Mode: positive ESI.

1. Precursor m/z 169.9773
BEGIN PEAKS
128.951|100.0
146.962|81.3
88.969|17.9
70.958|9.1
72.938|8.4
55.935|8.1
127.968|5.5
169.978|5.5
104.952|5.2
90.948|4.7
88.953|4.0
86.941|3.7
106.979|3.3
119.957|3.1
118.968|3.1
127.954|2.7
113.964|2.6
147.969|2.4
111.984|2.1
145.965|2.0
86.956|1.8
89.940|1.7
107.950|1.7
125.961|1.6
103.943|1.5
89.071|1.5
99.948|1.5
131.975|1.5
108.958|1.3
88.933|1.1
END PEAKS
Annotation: Likely inorganic or metal-containing ion. Confidence 0.80. Elutes at 11.9 min.

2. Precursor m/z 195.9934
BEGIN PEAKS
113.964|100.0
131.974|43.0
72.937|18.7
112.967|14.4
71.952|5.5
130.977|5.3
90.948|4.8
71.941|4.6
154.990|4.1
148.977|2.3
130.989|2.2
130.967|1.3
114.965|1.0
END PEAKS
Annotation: Likely inorganic or metal-containing ion. Confidence 0.80. Elutes at 11.9 min.

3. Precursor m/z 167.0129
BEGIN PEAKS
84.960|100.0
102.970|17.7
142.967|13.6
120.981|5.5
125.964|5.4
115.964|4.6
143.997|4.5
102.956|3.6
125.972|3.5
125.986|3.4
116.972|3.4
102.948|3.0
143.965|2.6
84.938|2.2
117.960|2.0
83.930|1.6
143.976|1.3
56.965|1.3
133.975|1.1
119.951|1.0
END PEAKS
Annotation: Likely inorganic or metal-containing ion. Confidence 0.80. Elutes at 11.9 min.

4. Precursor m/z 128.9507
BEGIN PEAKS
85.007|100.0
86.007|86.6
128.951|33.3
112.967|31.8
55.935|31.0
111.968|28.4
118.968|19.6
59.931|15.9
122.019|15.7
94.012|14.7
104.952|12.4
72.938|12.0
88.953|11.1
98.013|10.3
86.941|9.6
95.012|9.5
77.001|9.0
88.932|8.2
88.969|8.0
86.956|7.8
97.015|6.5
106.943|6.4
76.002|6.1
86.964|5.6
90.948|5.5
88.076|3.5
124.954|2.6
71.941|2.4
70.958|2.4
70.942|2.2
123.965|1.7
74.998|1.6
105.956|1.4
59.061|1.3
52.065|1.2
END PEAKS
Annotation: Likely inorganic or metal-containing ion. Confidence 0.80. Elutes at 11.9 min.

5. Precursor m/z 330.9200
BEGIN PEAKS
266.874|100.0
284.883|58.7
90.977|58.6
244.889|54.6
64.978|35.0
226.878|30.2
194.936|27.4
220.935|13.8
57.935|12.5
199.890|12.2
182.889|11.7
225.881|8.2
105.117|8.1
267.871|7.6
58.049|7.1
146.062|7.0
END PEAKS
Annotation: Likely inorganic or metal-containing ion. Confidence 0.80. Elutes at 11.9 min.

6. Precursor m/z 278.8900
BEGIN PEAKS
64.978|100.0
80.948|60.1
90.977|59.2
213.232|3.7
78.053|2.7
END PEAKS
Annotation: Likely inorganic or metal-containing ion. Confidence 0.80. Elutes at 11.9 min.

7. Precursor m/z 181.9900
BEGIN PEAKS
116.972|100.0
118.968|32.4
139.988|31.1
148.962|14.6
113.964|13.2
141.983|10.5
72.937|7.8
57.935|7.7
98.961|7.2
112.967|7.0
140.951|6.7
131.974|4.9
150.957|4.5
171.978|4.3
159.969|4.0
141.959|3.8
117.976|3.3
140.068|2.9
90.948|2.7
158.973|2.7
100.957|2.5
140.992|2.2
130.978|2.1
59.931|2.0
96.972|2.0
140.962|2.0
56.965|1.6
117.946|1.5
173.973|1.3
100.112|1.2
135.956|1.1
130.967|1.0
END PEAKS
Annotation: Likely inorganic or metal-containing ion. Confidence 0.80. Elutes at 11.9 min.

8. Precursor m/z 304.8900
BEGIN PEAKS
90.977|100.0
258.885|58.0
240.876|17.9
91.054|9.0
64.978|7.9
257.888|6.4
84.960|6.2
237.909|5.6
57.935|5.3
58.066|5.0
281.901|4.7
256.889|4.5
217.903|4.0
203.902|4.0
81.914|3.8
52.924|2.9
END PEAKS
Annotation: Likely inorganic or metal-containing ion. Confidence 0.80. Elutes at 11.9 min.

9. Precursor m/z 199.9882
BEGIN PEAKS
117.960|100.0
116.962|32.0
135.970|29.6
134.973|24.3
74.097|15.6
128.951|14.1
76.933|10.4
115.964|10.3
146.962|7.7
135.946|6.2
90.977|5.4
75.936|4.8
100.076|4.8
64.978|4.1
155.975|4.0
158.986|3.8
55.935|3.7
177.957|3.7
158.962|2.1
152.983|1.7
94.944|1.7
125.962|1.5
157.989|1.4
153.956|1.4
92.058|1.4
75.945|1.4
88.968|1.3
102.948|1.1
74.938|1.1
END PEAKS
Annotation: Likely inorganic or metal-containing ion. Confidence 0.80. Elutes at 11.9 min.

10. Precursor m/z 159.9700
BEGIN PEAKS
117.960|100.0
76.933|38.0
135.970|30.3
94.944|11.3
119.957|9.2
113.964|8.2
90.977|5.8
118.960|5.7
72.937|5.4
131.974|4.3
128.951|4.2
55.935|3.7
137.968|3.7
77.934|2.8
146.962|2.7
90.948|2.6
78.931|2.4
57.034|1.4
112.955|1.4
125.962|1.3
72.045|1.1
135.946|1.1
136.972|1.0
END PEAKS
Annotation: Likely inorganic or metal-containing ion. Confidence 0.80. Elutes at 12.0 min.

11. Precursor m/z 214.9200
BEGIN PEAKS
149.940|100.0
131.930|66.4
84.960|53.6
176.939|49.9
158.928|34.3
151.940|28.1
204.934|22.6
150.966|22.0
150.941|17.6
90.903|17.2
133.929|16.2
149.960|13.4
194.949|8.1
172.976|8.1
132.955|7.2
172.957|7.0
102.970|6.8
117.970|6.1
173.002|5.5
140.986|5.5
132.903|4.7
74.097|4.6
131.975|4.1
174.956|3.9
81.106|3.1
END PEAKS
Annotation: Likely inorganic or metal-containing ion. Confidence 0.80. Elutes at 12.0 min.

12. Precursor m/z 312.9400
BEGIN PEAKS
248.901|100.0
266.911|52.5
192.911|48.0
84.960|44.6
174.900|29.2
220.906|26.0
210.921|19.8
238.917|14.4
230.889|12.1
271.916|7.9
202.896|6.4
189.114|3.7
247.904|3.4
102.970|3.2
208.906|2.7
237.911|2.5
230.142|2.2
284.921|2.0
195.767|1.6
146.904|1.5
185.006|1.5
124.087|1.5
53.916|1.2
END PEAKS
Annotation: Likely inorganic or metal-containing ion. Confidence 0.80. Elutes at 12.0 min.

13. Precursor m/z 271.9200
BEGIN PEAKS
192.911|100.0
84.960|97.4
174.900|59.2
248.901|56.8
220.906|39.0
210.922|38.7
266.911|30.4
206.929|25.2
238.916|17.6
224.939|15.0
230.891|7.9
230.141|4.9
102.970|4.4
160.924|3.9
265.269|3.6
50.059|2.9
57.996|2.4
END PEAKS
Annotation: Likely inorganic or metal-containing ion. Confidence 0.80. Elutes at 12.0 min.

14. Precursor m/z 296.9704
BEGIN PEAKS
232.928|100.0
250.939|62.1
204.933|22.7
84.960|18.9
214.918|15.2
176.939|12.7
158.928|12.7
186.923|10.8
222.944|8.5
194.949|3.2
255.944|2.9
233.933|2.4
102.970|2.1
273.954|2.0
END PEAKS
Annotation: Likely inorganic or metal-containing ion. Confidence 0.80. Elutes at 12.0 min.

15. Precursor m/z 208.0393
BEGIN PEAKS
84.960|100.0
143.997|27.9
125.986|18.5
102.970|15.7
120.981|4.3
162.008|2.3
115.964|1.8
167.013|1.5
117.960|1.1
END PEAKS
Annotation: Reads as calcium adduct ion (CaC7H10N3O2+). Confidence 0.80. Elutes at 12.0 min.

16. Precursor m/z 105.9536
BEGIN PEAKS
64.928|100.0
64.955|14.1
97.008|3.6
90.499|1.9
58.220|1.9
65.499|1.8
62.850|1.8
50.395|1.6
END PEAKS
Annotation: Likely inorganic or metal-containing ion. This scan alone may not settle the call. Confidence 0.78. Elutes at 12.0 min.

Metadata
Sample origin: Rattus norvegicus
Acquired on: Q Exactive
Preparation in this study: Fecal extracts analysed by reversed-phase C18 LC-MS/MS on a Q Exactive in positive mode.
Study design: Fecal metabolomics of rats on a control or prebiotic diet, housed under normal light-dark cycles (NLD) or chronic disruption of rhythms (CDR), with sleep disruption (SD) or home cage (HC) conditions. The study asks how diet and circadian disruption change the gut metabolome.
Material: feces
Setting: normal light-dark cycle
Treatment: control diet
Title: ONR Primary - Rat - fecal
Keywords: ONR, Stool, metabolomics, sleep, GNPS
Repository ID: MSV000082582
